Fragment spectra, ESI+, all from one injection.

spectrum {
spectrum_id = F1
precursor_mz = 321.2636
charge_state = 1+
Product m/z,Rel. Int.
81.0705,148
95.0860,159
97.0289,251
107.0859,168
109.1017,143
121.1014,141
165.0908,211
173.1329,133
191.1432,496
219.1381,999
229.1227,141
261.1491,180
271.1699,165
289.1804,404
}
Composition C17H37O5+; not identified further. A better scan would help confirm this. It comes off at 10.0 min.

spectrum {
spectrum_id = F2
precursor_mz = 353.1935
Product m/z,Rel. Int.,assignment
81.0706,42,C6H9+
85.1017,56,C6H13+
89.0603,144,C4H9O2+
90.0634,49,
95.0860,64,C7H11+
109.1016,62,C8H13+
121.1014,41,C9H13+
123.0811,56,C8H11O+
133.0860,62,C6H13O3+
133.1013,36,C10H13+
195.1233,46,C8H19O5+
196.1256,52,C15H16+•
336.2826,90,
353.1929,999,C17H30NaO6+ precursor
}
Ion C17H30NaO6+, likely [M+Na]+ of C17H30O6; structure open. A better scan would help confirm this. (p = 0.92). It comes off at 10.2 min.

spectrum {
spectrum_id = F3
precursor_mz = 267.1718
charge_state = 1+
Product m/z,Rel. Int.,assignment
98.9847,999,H4O4P+
137.0599,30,
155.0470,81,C4H12O4P+
155.0703,103,
193.1225,61,
211.1328,286,
}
Likely Tributyl phosphate, CCCCOP(=O)(OCCCC)OCCCC (C12H27O4P, [M+H]+). Likely class: Organic phosphoric acids and derivatives. (p = 0.89). It comes off at 10.3 min.
Possible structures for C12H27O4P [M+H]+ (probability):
  Tributyl phosphate, CCCCOP(=O)(OCCCC)OCCCC: 89%
  none of these: 11%

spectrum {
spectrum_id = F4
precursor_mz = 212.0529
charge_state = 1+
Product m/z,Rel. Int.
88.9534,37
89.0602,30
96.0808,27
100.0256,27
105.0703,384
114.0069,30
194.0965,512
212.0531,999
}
Fragments with one fitting formula: 89.0602 C4H9O2+. It comes off at 10.3 min.

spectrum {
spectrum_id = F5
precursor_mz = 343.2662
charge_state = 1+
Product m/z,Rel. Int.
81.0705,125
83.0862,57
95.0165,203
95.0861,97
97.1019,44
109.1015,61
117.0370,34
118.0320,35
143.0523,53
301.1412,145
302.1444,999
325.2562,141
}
Precursor loses H2O to 325.2562. Fragments with one fitting formula: 109.1015 C8H13+, 95.0861 C7H11+, 83.0862 C6H11+, 81.0705 C6H9+. It comes off at 10.6 min.

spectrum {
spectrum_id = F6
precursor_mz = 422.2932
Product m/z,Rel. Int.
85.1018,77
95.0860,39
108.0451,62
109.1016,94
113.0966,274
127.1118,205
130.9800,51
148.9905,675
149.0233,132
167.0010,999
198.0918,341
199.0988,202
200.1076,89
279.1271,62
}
Candidate ion formulas, none certain: C21H44NO5S+ (88% of fragment height). If C21H44NO5S+: fragments: 279.1271 C12H23O5S+, 167.0010 C4H7O5S+, 148.9905 C4H5O4S+, 130.9800 C4H3O3S+, 127.1118 C8H15O+, 113.0966 C7H13O+, 109.1016 C8H13+, 108.0451 C6H6NO+, 85.1018 C6H13+. It comes off at 11.0 min.

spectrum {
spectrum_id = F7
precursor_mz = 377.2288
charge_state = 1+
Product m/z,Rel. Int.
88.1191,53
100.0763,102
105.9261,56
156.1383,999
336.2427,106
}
Fragments with one fitting formula: 100.0763 C5H10NO+. Candidate ion formulas, none certain: C17H33N2O7+ (62% of fragment height). It comes off at 11.3 min.

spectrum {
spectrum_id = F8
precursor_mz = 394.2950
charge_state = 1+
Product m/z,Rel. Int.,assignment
114.0956,53,
149.0235,999,C8H5O3+
153.0021,62,
229.7765,60,
349.2551,140,
}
Ion formula probably C23H40NO4+. Likely class: Benzene and substituted derivatives. (p = 0.83). It comes off at 11.5 min.

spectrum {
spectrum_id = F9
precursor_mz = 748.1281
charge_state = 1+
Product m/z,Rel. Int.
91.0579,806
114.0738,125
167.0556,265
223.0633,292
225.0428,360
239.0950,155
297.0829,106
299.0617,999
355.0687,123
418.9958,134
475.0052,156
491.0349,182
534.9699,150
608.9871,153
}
Likely siloxane background ion. (p = 0.95). It comes off at 12.1 min.

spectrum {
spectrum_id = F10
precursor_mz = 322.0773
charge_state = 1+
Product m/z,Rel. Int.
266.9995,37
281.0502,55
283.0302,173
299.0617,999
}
Likely siloxane background ion. (p = 0.95). It comes off at 12.4 min.

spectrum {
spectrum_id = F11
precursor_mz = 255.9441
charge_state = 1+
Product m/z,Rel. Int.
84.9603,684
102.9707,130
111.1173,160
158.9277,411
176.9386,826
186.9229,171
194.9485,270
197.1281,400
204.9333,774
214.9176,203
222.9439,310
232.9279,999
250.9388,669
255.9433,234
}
Likely inorganic or metal-containing ion. (p = 0.80). It comes off at 13.1 min.

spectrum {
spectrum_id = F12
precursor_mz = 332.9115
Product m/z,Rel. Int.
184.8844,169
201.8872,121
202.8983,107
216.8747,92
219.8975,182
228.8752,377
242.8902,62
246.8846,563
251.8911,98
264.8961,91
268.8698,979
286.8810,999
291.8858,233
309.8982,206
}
Likely inorganic or metal-containing ion. (p = 0.80). It comes off at 13.2 min.

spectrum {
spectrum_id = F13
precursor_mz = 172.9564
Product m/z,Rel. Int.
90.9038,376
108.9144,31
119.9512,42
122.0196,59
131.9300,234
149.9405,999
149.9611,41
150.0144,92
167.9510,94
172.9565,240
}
Likely inorganic or metal-containing ion. (p = 0.80). It comes off at 13.2 min.

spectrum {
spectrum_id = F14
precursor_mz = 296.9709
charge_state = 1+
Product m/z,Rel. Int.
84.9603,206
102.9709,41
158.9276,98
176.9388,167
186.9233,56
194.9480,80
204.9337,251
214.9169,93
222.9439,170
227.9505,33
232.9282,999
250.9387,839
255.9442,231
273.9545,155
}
Likely inorganic or metal-containing ion. (p = 0.80). It comes off at 13.2 min.

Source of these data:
Source given for the study: environmental samples
Acquired on: Q Exactive
Preparation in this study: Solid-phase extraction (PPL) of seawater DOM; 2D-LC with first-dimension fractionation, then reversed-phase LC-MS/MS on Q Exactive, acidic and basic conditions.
This injection: material: seawater dissolved organic matter; method: acidic mobile phase; setting: surface seawater, pier
Title: 2D-DOM I
